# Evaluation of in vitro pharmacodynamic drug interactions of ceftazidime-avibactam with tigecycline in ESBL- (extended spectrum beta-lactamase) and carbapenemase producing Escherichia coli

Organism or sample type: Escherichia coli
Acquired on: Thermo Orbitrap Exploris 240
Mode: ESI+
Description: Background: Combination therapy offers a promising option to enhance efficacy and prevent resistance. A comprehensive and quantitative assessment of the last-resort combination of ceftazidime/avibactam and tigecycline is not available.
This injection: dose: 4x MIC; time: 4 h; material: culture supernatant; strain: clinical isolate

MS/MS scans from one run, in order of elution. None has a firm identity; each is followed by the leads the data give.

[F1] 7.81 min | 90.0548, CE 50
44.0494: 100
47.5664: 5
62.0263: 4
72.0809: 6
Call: Precursor loses CH2O2 to 44.0494. Likely formula C3H7NO2 ([M+H]+, ion C3H8NO2+).
Possible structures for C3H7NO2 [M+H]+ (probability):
- Ethyl carbamate, CCOC(N)=O 30%
- Alanine, CC(N)C(=O)O 6%
- Sarcosine, CNCC(=O)O 4%
- something else 60%

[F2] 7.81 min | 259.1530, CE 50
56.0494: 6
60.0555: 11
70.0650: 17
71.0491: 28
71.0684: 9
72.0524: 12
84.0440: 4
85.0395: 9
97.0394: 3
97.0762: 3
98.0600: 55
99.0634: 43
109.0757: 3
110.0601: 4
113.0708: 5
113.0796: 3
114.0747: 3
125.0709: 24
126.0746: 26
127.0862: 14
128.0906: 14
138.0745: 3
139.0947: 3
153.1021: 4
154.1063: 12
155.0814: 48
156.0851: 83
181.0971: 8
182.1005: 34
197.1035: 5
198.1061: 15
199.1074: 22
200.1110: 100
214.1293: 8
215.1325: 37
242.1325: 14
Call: Small ions: 127.0862 C6H11N2O+, 125.0709 C6H9N2O+, 98.0600 C5H8NO+, 85.0395 C3H5N2O+, 71.0491 C4H7O+, 70.0650 C4H8N+, 56.0494 C3H6N+. Possible markers: 70.0650 (proline immonium). Formula: undetermined. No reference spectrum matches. The spectrum may be mixed.

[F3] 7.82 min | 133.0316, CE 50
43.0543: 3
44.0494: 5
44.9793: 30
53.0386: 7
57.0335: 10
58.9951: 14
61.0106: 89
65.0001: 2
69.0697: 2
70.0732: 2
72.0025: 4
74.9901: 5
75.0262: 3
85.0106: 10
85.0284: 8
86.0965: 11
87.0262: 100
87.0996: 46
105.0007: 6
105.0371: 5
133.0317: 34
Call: Precursor loses CH2O2 to 87.0262. Small ions: 85.0284 C4H5O2+, 57.0335 C3H5O+, 53.0386 C4H5+. Formula: undetermined. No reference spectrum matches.

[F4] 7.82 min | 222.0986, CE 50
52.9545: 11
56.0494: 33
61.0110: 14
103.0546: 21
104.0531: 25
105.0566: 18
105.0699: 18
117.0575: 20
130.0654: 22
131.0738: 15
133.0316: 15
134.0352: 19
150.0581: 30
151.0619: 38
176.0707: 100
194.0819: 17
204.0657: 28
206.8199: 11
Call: The ion is C8H17N2O3S+. What was isolated is the M+1 isotope of that ion.

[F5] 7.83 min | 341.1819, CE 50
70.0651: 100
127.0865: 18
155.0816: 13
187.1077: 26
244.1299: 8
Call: Peaks explained: 187.1077 C8H15N2O3+, 127.0865 C6H11N2O+, 70.0651 C4H8N+. [M+H]+ of C15H24N4O5; probably CC(NC(=O)C1CCCN1C(=O)CNC(=O)C1CCCN1)C(=O)O or a near isomer. Likely class: Polypeptides.
Possible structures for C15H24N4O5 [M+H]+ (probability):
- CC(NC(=O)C1CCCN1C(=O)CNC(=O)C1CCCN1)C(=O)O 76%
- something else 24%

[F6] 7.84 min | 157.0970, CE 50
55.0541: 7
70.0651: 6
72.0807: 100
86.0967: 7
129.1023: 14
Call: Precursor loses CO to 129.1023. Fragment formulas: 129.1023 C6H13N2O+, 86.0967 C5H12N+, 72.0807 C4H10N+, 55.0541 C4H7+. Likely formula C7H12N2O2 ([M+H]+, ion C7H13N2O2+).

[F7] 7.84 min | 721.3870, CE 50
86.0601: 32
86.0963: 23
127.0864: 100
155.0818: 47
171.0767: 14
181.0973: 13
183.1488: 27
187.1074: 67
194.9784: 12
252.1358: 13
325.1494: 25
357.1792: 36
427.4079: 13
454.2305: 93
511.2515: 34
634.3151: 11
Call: Likely formula C33H52N8O10 ([M+H]+, ion C33H53N8O10+). A better scan would help confirm this.

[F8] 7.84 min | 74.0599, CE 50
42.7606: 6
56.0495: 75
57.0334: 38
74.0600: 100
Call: Precursor loses NH3 to 57.0334, H2O to 56.0495. Main product ions: 57.0334 C3H5O+, 56.0495 C3H6N+. Likely formula C3H7NO ([M+H]+, ion C3H8NO+).
Possible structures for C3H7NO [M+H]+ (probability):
- Aminoacetone, CC(=O)CN 39%
- Propanamide, CCC(N)=O 9%
- 2-aminoprop-2-en-1-ol, C=C(N)CO 3%
- something else 49%

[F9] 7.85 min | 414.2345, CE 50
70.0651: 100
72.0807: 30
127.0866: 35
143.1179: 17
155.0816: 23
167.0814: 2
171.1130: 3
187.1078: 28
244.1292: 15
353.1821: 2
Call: Peaks explained: 187.1078 C8H15N2O3+, 127.0866 C6H11N2O+, 72.0807 C4H10N+, 70.0651 C4H8N+. [M+H]+ of C18H31N5O6; a weak lead is CC(N)C(=O)NC(C(=O)NCC(=O)N1CCCC1C(=O)NC(C)C(=O)O)C(C)C or something close to it. Likely class: Polypeptides.
Possible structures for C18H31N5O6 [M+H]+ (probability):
- CC(N)C(=O)NC(C(=O)NCC(=O)N1CCCC1C(=O)NC(C)C(=O)O)C(C)C 39%
- CC(NC(=O)C1CCCN1C(=O)CNC(=O)C(C)NC(=O)C(N)C(C)C)C(=O)O (in silico) 3%
- something else 58%

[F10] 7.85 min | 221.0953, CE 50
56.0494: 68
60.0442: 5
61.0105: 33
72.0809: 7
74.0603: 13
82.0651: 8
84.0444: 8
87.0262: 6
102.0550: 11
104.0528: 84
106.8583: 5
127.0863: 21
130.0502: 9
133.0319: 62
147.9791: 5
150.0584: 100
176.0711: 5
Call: [M+H]+ of C8H16N2O3S; probably Alanyl-methionine, CSCCC(NC(=O)C(C)N)C(=O)O or a near isomer. Likely class: Carboxylic acids and derivatives.
Possible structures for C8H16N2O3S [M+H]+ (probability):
- Alanyl-methionine, CSCCC(NC(=O)C(C)N)C(=O)O 75%
- something else 25%

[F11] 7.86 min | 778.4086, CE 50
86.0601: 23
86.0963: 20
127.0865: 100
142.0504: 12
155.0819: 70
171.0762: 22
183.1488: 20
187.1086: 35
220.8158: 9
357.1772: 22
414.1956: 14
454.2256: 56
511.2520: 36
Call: Small ions: 171.0762 C7H11N2O3+, 127.0865 C6H11N2O+, 86.0963 C5H12N+, 86.0601 C4H8NO+. Possible markers: 86.0963 (leucine or isoleucine immonium). Formula: undetermined. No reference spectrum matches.

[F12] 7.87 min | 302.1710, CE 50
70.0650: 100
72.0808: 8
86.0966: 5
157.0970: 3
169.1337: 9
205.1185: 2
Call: [M+H]+ of C13H23N3O5; a weak lead is Ser-Pro-Val, CC(C)C(NC(=O)C1CCCN1C(=O)C(N)CO)C(=O)O or something close to it. Likely class: Carboxylic acids and derivatives.
Possible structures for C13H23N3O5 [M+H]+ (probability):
- Ser-Pro-Val, CC(C)C(NC(=O)C1CCCN1C(=O)C(N)CO)C(=O)O 69%
- something else 31%

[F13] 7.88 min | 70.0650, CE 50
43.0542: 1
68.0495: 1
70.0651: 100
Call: Precursor loses HCN to 43.0542. The ion is C4H8N+. May be an in-source fragment.

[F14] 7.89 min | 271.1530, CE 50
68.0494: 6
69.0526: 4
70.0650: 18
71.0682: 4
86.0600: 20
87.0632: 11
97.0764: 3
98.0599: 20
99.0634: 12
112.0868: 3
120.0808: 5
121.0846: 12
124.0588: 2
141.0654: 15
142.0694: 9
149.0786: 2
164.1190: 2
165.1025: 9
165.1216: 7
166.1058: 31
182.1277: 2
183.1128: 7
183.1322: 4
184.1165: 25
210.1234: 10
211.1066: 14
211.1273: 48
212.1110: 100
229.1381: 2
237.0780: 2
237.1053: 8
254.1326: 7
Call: Small ions: 165.1025 C9H13N2O+, 98.0599 C5H8NO+, 86.0600 C4H8NO+, 70.0650 C4H8N+, 68.0494 C4H6N+. Possible markers: 70.0650 (proline immonium). Formula: undetermined. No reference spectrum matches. The spectrum may be mixed.

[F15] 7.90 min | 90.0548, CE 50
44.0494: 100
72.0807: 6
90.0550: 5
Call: Precursor loses CH2O2 to 44.0494. [M+H]+ of C3H7NO2; best candidate, uncertain: Alanine, CC(N)C(=O)O. Likely class: Carboxylic acids and derivatives.
Possible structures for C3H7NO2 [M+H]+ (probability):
- Alanine, CC(N)C(=O)O 51%
- Sarcosine, CNCC(=O)O 13%
- something else 36%
